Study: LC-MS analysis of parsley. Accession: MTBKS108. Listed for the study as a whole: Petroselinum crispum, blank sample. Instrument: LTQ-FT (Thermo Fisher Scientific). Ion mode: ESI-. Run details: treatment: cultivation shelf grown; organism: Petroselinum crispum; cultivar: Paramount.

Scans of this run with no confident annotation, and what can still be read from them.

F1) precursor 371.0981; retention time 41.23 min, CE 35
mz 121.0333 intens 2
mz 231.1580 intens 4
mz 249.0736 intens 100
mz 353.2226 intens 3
Best ion formula, uncertain: C16H19O10-. A better scan would help confirm this. Some main peaks are unassigned, so the spectrum may be mixed.

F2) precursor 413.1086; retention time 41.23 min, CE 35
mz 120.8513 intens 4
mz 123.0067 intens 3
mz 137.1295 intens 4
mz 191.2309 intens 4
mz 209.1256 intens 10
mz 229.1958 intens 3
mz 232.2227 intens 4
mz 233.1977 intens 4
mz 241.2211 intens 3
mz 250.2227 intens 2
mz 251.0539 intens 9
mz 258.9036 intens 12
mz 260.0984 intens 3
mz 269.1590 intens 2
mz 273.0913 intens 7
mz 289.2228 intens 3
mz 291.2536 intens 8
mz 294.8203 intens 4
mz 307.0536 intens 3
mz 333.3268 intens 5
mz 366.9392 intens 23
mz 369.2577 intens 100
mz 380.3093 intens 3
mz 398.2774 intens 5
Best ion formula, uncertain: C18H21O11-. A better scan would help confirm this. Some main peaks are unassigned, so the spectrum may be mixed.

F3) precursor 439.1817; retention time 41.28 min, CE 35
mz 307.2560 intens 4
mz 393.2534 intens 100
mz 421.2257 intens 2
Best ion formula, uncertain: C18H31O12-. A better scan would help confirm this. Some main peaks are unassigned, so the spectrum may be mixed.

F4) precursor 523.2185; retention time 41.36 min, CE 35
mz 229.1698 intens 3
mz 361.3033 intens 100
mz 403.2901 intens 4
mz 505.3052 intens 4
Best ion formula, uncertain: C26H35O11-. Some main peaks are unassigned, so the spectrum may be mixed.

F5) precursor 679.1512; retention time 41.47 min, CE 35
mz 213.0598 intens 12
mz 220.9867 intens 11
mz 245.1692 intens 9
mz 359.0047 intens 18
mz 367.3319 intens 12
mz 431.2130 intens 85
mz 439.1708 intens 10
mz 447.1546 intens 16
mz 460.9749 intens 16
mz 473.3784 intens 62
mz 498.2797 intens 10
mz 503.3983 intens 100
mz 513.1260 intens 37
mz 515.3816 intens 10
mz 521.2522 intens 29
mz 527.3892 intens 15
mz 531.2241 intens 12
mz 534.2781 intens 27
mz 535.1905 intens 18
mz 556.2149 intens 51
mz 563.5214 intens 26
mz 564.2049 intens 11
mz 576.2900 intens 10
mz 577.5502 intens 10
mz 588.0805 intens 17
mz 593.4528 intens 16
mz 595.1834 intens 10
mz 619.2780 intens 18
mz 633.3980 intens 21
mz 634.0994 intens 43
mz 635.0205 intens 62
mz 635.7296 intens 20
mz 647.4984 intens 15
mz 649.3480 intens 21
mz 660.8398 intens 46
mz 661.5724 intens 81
Best ion formula, uncertain: C30H31O18-. Some main peaks are unassigned, so the spectrum may be mixed.

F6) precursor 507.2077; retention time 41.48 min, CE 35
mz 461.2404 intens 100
Best ion formula, uncertain: C22H35O13-. A better scan would help confirm this. Some main peaks are unassigned, so the spectrum may be mixed.

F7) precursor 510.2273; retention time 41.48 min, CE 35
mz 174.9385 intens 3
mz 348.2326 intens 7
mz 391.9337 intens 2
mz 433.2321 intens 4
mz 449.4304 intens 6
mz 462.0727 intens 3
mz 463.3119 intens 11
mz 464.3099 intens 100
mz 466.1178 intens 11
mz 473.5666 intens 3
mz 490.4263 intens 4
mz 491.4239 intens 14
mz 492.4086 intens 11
Best ion formula, uncertain: C22H37O13-. What was isolated is the M+1 isotope of that ion.

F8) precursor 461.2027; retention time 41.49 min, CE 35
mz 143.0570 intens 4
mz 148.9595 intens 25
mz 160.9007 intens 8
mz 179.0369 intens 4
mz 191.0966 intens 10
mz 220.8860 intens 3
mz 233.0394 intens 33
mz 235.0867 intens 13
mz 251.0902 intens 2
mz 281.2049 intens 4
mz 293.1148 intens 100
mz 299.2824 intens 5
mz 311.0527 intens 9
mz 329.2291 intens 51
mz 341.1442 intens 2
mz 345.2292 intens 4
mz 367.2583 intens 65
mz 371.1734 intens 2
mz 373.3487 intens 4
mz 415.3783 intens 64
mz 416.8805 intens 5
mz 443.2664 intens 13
Best ion formula, uncertain: C21H33O11-. This ion alone may not settle the call. Some main peaks are unassigned, so the spectrum may be mixed.
